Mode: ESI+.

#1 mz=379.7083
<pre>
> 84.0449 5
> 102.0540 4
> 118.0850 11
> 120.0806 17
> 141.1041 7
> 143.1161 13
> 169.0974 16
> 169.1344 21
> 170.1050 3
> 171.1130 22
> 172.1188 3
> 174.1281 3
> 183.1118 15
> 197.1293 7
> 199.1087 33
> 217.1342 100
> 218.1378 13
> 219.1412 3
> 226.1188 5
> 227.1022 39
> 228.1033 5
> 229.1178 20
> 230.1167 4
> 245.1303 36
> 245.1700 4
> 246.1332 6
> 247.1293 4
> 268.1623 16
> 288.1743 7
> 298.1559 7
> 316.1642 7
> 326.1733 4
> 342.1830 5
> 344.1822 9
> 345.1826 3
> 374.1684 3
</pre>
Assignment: Small ions: 169.1344 C9H17N2O+, 120.0806 C8H10N+, 118.0850 C5H12NO2+, 84.0449 C4H6NO+. No formula scored well. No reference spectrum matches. RT 4.4 min.

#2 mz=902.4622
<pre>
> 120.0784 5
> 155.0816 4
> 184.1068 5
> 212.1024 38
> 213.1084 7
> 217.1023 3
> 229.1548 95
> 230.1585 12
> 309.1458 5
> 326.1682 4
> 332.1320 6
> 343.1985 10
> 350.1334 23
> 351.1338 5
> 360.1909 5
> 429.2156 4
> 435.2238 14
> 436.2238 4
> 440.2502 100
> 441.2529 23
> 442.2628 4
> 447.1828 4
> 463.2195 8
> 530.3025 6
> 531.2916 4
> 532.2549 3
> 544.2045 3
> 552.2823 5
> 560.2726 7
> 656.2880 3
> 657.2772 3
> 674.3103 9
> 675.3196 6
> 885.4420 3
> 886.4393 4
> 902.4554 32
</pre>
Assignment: [M+H]+ of C42H63N9O13; a weak lead is CCC(C)C(NC(=O)C1CCCN1C(=O)C(CC(N)=O)NC(=O)C1CCCN1C(=O)C(NC(=O)C(CC(=O)O)NC(=O)C(CO)NC(=O)C(N)Cc1ccccc1)C(C)CC)C(=O)O or something close to it. Class: Peptidomimetics. Estimated probability 0.51. RT 4.4 min.
Peak formulas, by exact mass: 902.4554: C42H64N9O13+ (precursor) | 229.1548: C11H21N2O3+ | 212.1024: C9H14N3O3+ | 184.1068: C8H14N3O2+ | 155.0816: C7H11N2O2+
Possible structures for C42H63N9O13 [M+H]+ (probability): CCC(C)C(NC(=O)C1CCCN1C(=O)C(CC(N)=O)NC(=O)C1CCCN1C(=O)C(NC(=O)C(CC(=O)O)NC(=O)C(CO)NC(=O)C(N)Cc1ccccc1)C(C)CC)C(=O)O: 0.28 | none of these: 0.72

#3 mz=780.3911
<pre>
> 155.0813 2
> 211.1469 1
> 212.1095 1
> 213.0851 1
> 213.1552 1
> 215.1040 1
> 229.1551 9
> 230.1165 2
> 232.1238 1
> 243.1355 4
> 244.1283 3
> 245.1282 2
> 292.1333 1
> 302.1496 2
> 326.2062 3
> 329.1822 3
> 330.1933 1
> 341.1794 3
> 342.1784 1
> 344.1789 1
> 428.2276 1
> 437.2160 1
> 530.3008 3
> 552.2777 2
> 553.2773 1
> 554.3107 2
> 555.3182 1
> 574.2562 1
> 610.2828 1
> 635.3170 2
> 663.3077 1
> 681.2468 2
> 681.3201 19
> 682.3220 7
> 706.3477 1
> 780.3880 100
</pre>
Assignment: Likely formula C37H55N7O10 ([M+Na]+, ion C37H55N7NaO10+). Another ion of the same compound would help confirm this. Estimated probability 0.79. RT 4.4 min.
Peak formulas, by exact mass: 780.3880: C37H55N7NaO10+ (precursor) | 155.0813: C7H11N2O2+

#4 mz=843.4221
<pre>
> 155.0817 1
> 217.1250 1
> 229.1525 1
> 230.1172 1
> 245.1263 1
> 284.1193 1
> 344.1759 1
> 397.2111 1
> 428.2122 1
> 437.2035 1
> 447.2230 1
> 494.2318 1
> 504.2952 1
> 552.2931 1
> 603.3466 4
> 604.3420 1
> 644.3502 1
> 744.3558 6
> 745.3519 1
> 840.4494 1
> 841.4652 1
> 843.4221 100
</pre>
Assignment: Likely formula C38H60N8O12 ([M+Na]+, ion C38H60N8NaO12+). Another ion of the same compound would help confirm this. Estimated probability 0.86. RT 4.5 min.
Peak formulas, by exact mass: 843.4221: C38H60N8NaO12+ (precursor) | 230.1172: C14H16NO2+

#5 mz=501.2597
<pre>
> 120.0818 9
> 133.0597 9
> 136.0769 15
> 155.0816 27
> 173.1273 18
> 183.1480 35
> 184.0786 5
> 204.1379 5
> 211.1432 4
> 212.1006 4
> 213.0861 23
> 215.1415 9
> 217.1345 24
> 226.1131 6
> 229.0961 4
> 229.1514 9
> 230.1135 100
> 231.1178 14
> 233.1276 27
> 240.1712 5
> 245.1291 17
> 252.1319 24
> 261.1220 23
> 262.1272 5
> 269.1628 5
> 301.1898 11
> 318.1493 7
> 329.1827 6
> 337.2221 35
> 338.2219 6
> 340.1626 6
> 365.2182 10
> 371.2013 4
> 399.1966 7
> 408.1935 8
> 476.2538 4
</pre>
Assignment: Small ions: 120.0818 C8H10N+. Ranked ion formulas (unconfirmed): C27H37N2O7+, score 0.09. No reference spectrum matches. RT 4.5 min.

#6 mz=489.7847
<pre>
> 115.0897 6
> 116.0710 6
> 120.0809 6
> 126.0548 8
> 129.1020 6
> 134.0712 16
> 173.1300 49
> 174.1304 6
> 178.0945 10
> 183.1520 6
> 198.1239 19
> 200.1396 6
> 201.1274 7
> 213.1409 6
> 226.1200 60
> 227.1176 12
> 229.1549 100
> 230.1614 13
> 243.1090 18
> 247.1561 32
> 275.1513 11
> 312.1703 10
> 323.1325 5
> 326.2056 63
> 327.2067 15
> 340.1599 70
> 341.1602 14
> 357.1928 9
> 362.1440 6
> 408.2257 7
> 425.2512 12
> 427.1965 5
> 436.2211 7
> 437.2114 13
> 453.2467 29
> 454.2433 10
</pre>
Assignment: Small ions: 120.0809 C8H10N+, 116.0710 C5H10NO2+. No formula scored well. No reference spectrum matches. RT 4.5 min.

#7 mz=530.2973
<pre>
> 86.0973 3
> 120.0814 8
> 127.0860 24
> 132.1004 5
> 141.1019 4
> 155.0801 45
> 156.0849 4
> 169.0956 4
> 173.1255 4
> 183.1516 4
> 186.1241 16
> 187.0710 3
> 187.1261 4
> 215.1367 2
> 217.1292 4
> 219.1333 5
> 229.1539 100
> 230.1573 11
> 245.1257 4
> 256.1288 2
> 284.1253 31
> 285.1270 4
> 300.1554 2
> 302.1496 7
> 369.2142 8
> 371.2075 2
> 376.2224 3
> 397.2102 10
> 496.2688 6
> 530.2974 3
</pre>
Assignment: [M+H]+ of C27H39N5O6; a weak lead is CCC(C)C(NC(=O)C1CCCN1C(=O)C(Cc1ccccc1)NC(=O)C1CCCN1C(=O)CN)C(=O)O or something close to it. Class: Polypeptides. Estimated probability 0.52. RT 4.5 min.
Peak formulas, by exact mass: 530.2974: C27H40N5O6+ (precursor) | 302.1496: C16H20N3O3+ | 229.1539: C11H21N2O3+ | 219.1333: C9H19N2O4+ | 186.1241: C8H16N3O2+ | 141.1019: C7H13N2O+ | 127.0860: C6H11N2O+ | 120.0814: C8H10N+
Possible structures for C27H39N5O6 [M+H]+ (probability): CCC(C)C(NC(=O)C1CCCN1C(=O)C(Cc1ccccc1)NC(=O)C1CCCN1C(=O)CN)C(=O)O: 0.29 | CC(C)CC(NC(=O)C1CCCN1C(=O)C(Cc1ccccc1)NC(=O)C1CCCN1C(=O)CN)C(=O)O: 0.17 | none of these: 0.54

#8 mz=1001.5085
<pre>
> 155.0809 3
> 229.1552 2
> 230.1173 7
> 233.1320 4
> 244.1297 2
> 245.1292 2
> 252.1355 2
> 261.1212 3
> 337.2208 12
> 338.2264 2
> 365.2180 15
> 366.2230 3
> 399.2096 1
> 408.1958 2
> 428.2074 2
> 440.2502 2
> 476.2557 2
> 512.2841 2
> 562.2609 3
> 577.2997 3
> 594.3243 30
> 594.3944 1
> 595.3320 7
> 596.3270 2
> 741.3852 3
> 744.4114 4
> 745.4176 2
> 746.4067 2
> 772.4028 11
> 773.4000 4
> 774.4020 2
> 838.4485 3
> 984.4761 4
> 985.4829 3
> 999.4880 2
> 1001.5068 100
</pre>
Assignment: [M+H]+ of C50H68N10O12; a weak lead is CCC(C)C(NC(=O)C1CCCN1C(=O)CNC(=O)C1CCCN1C(=O)C(Cc1ccccc1)NC(=O)C1CCCN1C(=O)C(N)Cc1ccc(O)cc1)C(=O)N1CCCC1C(=O)NC(CC(N)=O)C(=O)O or something close to it. Class: Carboxylic acids and derivatives. Estimated probability 0.51. RT 4.5 min.
Peak formulas, by exact mass: 1001.5068: C50H69N10O12+ (precursor) | 985.4829: C49H65N10O12+ | 984.4761: C50H66N9O12+ | 233.1320: C18H17+ | 230.1173: C14H16NO2+ | 229.1552: C11H21N2O3+ | 155.0809: C7H11N2O2+
Possible structures for C50H68N10O12 [M+H]+ (probability): CCC(C)C(NC(=O)C1CCCN1C(=O)CNC(=O)C1CCCN1C(=O)C(Cc1ccccc1)NC(=O)C1CCCN1C(=O)C(N)Cc1ccc(O)cc1)C(=O)N1CCCC1C(=O)NC(CC(N)=O)C(=O)O: 0.38 | none of these: 0.62

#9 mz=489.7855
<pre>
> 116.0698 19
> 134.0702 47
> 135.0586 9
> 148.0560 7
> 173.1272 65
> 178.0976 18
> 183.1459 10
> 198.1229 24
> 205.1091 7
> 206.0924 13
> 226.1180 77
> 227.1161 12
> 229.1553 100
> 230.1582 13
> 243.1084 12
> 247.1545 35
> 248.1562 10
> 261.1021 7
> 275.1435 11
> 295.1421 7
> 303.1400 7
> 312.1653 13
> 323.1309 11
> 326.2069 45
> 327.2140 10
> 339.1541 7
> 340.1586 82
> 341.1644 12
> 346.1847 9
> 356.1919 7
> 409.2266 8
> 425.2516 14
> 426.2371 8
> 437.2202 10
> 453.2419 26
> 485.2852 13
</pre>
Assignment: Small ions: 116.0698 C5H10NO2+. No formula scored well. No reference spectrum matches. RT 4.5 min.

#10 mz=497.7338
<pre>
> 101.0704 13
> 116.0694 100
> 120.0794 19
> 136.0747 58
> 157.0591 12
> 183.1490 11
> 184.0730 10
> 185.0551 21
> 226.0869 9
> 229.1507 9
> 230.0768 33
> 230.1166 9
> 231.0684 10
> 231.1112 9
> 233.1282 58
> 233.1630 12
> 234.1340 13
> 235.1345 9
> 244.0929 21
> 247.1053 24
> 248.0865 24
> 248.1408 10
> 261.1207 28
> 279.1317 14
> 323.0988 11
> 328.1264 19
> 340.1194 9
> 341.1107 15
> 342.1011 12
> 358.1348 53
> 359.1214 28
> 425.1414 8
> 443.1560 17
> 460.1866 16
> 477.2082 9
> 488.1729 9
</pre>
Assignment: Small ions: 116.0694 C5H10NO2+, 101.0704 C4H9N2O+. No formula scored well. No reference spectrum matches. RT 4.6 min.

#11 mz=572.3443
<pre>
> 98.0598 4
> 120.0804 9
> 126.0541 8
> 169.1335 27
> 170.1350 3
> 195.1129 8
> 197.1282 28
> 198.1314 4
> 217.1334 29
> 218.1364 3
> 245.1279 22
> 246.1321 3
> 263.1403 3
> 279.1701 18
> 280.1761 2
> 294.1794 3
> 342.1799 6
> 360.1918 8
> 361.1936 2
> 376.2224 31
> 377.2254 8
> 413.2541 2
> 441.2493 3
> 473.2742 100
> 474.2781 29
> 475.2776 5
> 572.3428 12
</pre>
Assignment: [M+H]+ of C30H45N5O6; a weak lead is CC(C)CC(NC(=O)C(Cc1ccccc1)NC(=O)C1CCCN1C(=O)C1CCCN1C(=O)C(N)C(C)C)C(=O)O or something close to it. Class: Polypeptides. Estimated probability 0.56. RT 4.6 min.
Peak formulas, by exact mass: 572.3428: C30H46N5O6+ (precursor) | 473.2742: C25H37N4O5+ | 376.2224: C20H30N3O4+ | 360.1918: C19H26N3O4+ | 342.1799: C19H24N3O3+ | 279.1701: C15H23N2O3+ | 245.1279: C14H17N2O2+ | 217.1334: C13H17N2O+ | 197.1282: C10H17N2O2+ | 195.1129: C10H15N2O2+ | 169.1335: C9H17N2O+ | 126.0541: C6H8NO2+ | 120.0804: C8H10N+
Possible structures for C30H45N5O6 [M+H]+ (probability): CC(C)CC(NC(=O)C(Cc1ccccc1)NC(=O)C1CCCN1C(=O)C1CCCN1C(=O)C(N)C(C)C)C(=O)O: 0.56 | CCC(C)C(NC(=O)C(Cc1ccccc1)NC(=O)C1CCCN1C(=O)C1CCCN1C(=O)C(N)C(C)C)C(=O)O (in silico): 0.05 | none of these: 0.39

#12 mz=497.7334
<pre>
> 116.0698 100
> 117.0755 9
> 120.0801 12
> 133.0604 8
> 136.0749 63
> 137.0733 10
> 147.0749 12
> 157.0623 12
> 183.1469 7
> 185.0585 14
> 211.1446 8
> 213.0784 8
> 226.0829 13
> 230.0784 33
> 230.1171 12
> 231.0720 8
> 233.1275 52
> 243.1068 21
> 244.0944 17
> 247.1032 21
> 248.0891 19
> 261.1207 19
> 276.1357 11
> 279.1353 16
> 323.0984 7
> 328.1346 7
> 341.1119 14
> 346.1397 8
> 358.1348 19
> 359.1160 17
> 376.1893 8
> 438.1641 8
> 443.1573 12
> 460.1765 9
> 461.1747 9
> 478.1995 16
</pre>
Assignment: Small ions: 147.0749 C5H11N2O3+, 116.0698 C5H10NO2+. No formula scored well. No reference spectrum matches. RT 4.6 min.

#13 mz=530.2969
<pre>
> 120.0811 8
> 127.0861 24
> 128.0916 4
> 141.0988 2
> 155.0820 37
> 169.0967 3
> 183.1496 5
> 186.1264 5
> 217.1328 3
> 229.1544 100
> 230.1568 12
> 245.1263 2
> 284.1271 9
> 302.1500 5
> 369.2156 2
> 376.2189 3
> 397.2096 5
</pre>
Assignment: [M+H]+ of C27H39N5O6; a weak lead is CCC(C)C(NC(=O)C1CCCN1C(=O)C(Cc1ccccc1)NC(=O)C1CCCN1C(=O)CN)C(=O)O or something close to it. Class: Polypeptides. Estimated probability 0.52. RT 4.6 min.
Peak formulas, by exact mass: 302.1500: C16H20N3O3+ | 284.1271: C17H18NO3+ | 229.1544: C11H21N2O3+ | 186.1264: C13H16N+ | 183.1496: C10H19N2O+ | 155.0820: C7H11N2O2+ | 127.0861: C6H11N2O+ | 120.0811: C8H10N+
Possible structures for C27H39N5O6 [M+H]+ (probability): CCC(C)C(NC(=O)C1CCCN1C(=O)C(Cc1ccccc1)NC(=O)C1CCCN1C(=O)CN)C(=O)O: 0.29 | CC(C)CC(NC(=O)C1CCCN1C(=O)C(Cc1ccccc1)NC(=O)C1CCCN1C(=O)CN)C(=O)O: 0.17 | none of these: 0.54

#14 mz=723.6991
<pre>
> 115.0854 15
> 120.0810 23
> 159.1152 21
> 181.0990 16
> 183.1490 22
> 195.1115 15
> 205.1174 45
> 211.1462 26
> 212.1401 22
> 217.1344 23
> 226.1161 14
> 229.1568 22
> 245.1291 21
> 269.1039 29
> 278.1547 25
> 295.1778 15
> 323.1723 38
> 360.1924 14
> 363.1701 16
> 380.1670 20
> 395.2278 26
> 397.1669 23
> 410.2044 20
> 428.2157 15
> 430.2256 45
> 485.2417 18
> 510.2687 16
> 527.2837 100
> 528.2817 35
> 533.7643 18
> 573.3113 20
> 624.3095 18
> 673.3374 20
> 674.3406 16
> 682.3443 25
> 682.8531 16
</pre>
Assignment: Small ions: 120.0810 C8H10N+, 115.0854 C5H11N2O+. No formula scored well. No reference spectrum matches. RT 4.6 min.

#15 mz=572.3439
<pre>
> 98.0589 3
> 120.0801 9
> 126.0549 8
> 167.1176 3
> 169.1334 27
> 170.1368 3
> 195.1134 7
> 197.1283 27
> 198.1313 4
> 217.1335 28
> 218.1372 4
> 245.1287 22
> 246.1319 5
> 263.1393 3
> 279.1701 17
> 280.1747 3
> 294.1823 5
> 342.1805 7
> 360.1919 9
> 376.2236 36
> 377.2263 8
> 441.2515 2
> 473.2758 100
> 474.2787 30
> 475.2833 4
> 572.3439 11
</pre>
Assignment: [M+H]+ of C30H45N5O6; a weak lead is CC(C)CC(NC(=O)C(Cc1ccccc1)NC(=O)C1CCCN1C(=O)C1CCCN1C(=O)C(N)C(C)C)C(=O)O or something close to it. Class: Polypeptides. Estimated probability 0.55. RT 4.6 min.
Peak formulas, by exact mass: 572.3439: C30H46N5O6+ (precursor) | 473.2758: C25H37N4O5+ | 360.1919: C19H26N3O4+ | 342.1805: C19H24N3O3+ | 279.1701: C15H23N2O3+ | 245.1287: C14H17N2O2+ | 217.1335: C13H17N2O+ | 197.1283: C10H17N2O2+ | 195.1134: C10H15N2O2+ | 169.1334: C9H17N2O+ | 126.0549: C6H8NO2+ | 120.0801: C8H10N+
Possible structures for C30H45N5O6 [M+H]+ (probability): CC(C)CC(NC(=O)C(Cc1ccccc1)NC(=O)C1CCCN1C(=O)C1CCCN1C(=O)C(N)C(C)C)C(=O)O: 0.55 | CCC(C)C(NC(=O)C(Cc1ccccc1)NC(=O)C1CCCN1C(=O)C1CCCN1C(=O)C(N)C(C)C)C(=O)O (in silico): 0.05 | none of these: 0.40

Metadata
Sample origin: Staphylococcus aureus
MS platform: impact
Time: 3.5 h
Method: positive polarity, MS2
Medium: RPMI + 10% LB
Strain: TCH1516
Project: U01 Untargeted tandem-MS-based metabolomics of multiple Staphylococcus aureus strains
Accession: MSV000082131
